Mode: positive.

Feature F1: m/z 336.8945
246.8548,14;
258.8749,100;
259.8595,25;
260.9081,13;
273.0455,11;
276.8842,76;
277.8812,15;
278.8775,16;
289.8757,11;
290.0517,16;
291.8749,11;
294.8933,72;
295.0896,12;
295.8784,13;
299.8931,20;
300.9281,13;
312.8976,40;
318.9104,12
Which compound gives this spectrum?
Likely inorganic or metal-containing ion. Estimated probability 0.65. tR 1.6 min.

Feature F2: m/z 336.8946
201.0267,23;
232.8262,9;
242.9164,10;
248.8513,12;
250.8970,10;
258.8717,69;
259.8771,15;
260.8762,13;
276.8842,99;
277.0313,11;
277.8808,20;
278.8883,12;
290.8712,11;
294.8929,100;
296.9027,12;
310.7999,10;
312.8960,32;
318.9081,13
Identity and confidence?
Likely inorganic or metal-containing ion. Estimated probability 0.65. tR 2.0 min.

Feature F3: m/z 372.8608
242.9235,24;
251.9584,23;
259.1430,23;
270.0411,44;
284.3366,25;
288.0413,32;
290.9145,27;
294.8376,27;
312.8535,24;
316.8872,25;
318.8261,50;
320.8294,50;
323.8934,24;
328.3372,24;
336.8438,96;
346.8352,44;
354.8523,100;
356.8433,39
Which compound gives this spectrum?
Likely inorganic or metal-containing ion. Estimated probability 0.65. tR 1.5 min.

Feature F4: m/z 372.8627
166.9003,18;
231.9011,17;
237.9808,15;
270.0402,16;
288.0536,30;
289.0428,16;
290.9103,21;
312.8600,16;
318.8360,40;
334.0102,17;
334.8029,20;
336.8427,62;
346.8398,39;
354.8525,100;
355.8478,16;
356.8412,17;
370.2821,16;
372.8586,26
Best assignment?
Likely inorganic or metal-containing ion. Estimated probability 0.65. tR 1.4 min.

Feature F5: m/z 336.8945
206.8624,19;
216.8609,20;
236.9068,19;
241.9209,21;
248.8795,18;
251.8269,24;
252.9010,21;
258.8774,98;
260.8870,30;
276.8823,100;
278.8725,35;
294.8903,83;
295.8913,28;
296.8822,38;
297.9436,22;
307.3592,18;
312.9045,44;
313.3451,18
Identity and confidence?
Likely inorganic or metal-containing ion. Estimated probability 0.65. tR 1.8 min.

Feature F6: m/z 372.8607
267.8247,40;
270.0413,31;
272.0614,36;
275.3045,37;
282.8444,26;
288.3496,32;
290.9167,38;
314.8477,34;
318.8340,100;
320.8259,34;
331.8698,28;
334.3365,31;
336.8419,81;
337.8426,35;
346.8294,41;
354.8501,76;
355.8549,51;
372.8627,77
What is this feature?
Likely inorganic or metal-containing ion. Estimated probability 0.65. tR 1.6 min.

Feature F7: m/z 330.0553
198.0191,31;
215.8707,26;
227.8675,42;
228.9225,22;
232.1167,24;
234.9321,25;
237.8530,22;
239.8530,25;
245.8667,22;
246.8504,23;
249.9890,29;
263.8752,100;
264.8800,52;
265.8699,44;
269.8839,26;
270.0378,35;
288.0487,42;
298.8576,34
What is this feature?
Likely inorganic or metal-containing ion. Estimated probability 0.65. tR 1.5 min.

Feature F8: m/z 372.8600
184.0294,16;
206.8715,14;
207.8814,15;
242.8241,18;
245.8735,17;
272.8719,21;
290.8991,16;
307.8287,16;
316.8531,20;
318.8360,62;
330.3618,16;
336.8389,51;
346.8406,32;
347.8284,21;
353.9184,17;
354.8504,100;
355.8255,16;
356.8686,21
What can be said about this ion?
Likely inorganic or metal-containing ion. Estimated probability 0.65. tR 1.9 min.

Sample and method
Organism or sample type: Cyanobacteria
MS platform: microTOF LC
Study design: Extracts of freshwater cyanobacteria strains from a culture collection were profiled by LC-MS. Crude extracts and selected fractions (75% and 100% MeOH) after C8 chromatography were analysed. No explicit comparison is designed.
Preparation in this study: Crude extracts and 75% and 100% MeOH fractions after C8 chromatography; analysed by LC-MS on a microTOF LC instrument.
Material: culture extract
Setting: freshwater
Method: microTOF LC
Project: Freshwater Cyanobacteria Crudes and Fractions University of Hawaii at Manoa
Accession: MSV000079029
